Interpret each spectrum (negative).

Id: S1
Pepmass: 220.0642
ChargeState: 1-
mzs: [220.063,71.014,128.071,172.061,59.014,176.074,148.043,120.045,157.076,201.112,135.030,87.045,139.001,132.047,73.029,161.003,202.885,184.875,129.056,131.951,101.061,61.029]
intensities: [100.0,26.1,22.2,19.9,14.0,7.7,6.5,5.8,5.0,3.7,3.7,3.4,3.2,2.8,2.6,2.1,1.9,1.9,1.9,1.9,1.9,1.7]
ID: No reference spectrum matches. No formula scored well. Losses from the precursor: CO2 to 176.074, CH4S to 172.061. Low-mass fragments fit 172.061 C7H10NO4-, 157.076 C10H9N2-, 129.056 C6H9O3-, 128.071 C6H10NO2-, 101.061 C5H9O2-, 87.045 C4H7O2-, 73.029 C3H5O2-, 71.014 C3H3O2-, 61.029 C2H5O2-, 59.014 C2H3O2-. RT 1.2 min. CE 30.

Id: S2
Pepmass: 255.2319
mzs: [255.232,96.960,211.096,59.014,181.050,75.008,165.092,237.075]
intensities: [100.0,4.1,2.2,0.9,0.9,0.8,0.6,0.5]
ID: Ion C16H31O2-, likely [M-H]- of C16H32O2; structure open. RT 1.2 min. CE 30.

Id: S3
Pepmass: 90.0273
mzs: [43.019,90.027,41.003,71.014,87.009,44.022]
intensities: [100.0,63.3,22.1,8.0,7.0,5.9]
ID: The ion is C3H5O3-. What was isolated is the M+1 isotope of that ion. RT 1.2 min. CE 30.

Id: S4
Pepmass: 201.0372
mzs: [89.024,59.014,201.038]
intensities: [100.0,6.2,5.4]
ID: Ion C6H10NaO6-, likely [M+Na-2H]- of C6H12O6; structure open. This ion alone may not settle the call. RT 1.2 min. CE 30.
Peak formulas, by exact mass: 59.014: C2H3O2- (C4H7NaO4 lost); 89.024: C3H5O3- (C3H5NaO3 lost); 201.038: C6H10NaO6- precursor

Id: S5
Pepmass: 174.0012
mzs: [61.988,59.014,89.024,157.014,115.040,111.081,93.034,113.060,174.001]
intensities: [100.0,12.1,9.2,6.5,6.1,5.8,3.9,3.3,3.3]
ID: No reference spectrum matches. No formula scored well. RT 1.2 min. CE 30.

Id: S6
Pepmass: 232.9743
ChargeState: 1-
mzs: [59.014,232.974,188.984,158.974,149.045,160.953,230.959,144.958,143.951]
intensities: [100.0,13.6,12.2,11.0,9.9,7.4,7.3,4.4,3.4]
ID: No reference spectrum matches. No formula scored well. Losses from the precursor: CO2 to 188.984, C2H2O3 to 158.974. Low-mass fragments fit 59.014 C2H3O2-. RT 1.3 min. CE 30.

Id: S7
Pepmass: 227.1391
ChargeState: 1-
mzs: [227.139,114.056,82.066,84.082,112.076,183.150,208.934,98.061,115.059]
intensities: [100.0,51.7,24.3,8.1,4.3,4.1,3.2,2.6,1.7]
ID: [M-H]- of C11H20N2O3; probably Leucylproline, CC(C)CC(N)C(=O)N1CCCC1C(=O)O or a near isomer. Likely class: Carboxylic acids and derivatives. RT 1.3 min. CE 30.
Peak formulas, by exact mass: 82.066: C5H8N- (C6H11NO3 lost); 84.082: C5H10N- (C6H9NO3 lost); 98.061: C5H8NO- (C6H11NO2 lost); 112.076: C6H10NO- (C5H9NO2 lost); 114.056: C5H8NO2- (C6H11NO lost); 183.150: C10H19N2O- (CO2 lost); 227.139: C11H19N2O3- precursor
Ranked candidates for C11H20N2O3 [M-H]-: 74% Leucylproline, CC(C)CC(N)C(=O)N1CCCC1C(=O)O; 8% H-Ile-Pro-OH, CCC(C)C(N)C(=O)N1CCCC1C(=O)O; 18% other

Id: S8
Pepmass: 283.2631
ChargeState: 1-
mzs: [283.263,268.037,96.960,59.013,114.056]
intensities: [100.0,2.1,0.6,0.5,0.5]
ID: The ion is C18H35O2-. RT 1.3 min. CE 30.

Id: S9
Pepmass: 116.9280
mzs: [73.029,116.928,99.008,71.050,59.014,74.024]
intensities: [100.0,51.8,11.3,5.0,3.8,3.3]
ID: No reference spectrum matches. No formula scored well. The spectrum may be mixed. RT 1.3 min. CE 30.

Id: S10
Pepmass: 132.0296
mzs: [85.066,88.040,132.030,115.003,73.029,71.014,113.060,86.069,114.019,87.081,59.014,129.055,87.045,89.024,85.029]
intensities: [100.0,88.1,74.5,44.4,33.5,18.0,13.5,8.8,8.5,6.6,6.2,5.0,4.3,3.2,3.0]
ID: The ion is C4H6NO4-. RT 1.3 min. CE 30.
Peak formulas, by exact mass: 59.014: C2H3O2- (C2H3NO2 lost); 71.014: C3H3O2- (CH3NO2 lost); 73.029: C3H5O2- (CHNO2 lost); 88.040: C3H6NO2- (CO2 lost); 114.019: C4H4NO3- (H2O lost); 115.003: C4H3O4- (NH3 lost); 132.030: C4H6NO4- precursor

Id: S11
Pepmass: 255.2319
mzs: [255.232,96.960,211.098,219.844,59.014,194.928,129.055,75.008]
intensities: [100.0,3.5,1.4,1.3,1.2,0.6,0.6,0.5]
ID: Ion C16H31O2-, likely [M-H]- of C16H32O2; structure open. RT 1.3 min. CE 30.

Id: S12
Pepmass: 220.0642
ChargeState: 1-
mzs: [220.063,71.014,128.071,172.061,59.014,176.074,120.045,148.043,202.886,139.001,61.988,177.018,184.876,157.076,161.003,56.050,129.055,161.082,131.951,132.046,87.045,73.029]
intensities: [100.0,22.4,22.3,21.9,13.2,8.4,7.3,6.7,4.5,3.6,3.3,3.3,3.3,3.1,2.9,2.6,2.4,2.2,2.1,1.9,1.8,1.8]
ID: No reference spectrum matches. No formula scored well. Losses from the precursor: CO2 to 176.074, CH4S to 172.061. Low-mass fragments fit 172.061 C7H10NO4-, 157.076 C10H9N2-, 129.055 C6H9O3-, 128.071 C6H10NO2-, 87.045 C4H7O2-, 73.029 C3H5O2-, 71.014 C3H3O2-, 59.014 C2H3O2-, 56.050 C3H6N-. RT 1.3 min. CE 30.

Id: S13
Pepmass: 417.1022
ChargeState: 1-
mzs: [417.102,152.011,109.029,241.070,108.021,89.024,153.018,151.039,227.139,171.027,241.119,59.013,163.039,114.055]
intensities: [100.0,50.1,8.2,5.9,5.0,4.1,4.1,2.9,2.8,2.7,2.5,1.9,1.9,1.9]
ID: Tentatively O=C(O)c1cc(OC2OCC(O)C(O)C2OC2OCC(O)(CO)C2O)ccc1O or a related isomer (C17H22O12, [M-H]-). Likely class: Organooxygen compounds. RT 1.3 min. CE 30.
Peak formulas, by exact mass: 89.024: C3H5O3-; 109.029: C6H5O2-; 151.039: C8H7O3-; 152.011: C7H4O4-•; 241.070: C11H13O6- (C6H8O6 lost); 417.102: C17H21O12- precursor
Ranked candidates for C17H22O12 [M-H]-: 30% O=C(O)c1cc(OC2OCC(O)C(O)C2OC2OCC(O)(CO)C2O)ccc1O; 70% other

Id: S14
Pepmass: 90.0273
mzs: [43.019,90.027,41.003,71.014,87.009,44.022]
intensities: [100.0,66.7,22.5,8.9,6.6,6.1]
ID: The ion is C3H5O3-. What was isolated is the M+1 isotope of that ion. RT 1.3 min. CE 30.

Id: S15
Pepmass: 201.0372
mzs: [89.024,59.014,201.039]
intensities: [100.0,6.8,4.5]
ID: Ion C6H10NaO6-, likely [M+Na-2H]- of C6H12O6; structure open. This ion alone may not settle the call. RT 1.3 min. CE 30.
Peak formulas, by exact mass: 59.014: C2H3O2- (C4H7NaO4 lost); 89.024: C3H5O3- (C3H5NaO3 lost); 201.039: C6H10NaO6- precursor

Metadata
Organism: Medicago sativa (alfalfa silage)
Mass spectrometer: Thermo Orbitrap Exploris 120
Study design: Alfalfa silage was prepared with or without a Lactiplantibacillus plantarum BX62 inoculant and analysed by untargeted metabolomics. The study asks whether inoculation changes silage flavonoid content, which is linked to higher milk fat in goats fed the silage.
Material: alfalfa silage
Method: negative mode
Treatment: no inoculation (water spray control)
This injection: sample source: CK Silage; factor: No inoculation
Project: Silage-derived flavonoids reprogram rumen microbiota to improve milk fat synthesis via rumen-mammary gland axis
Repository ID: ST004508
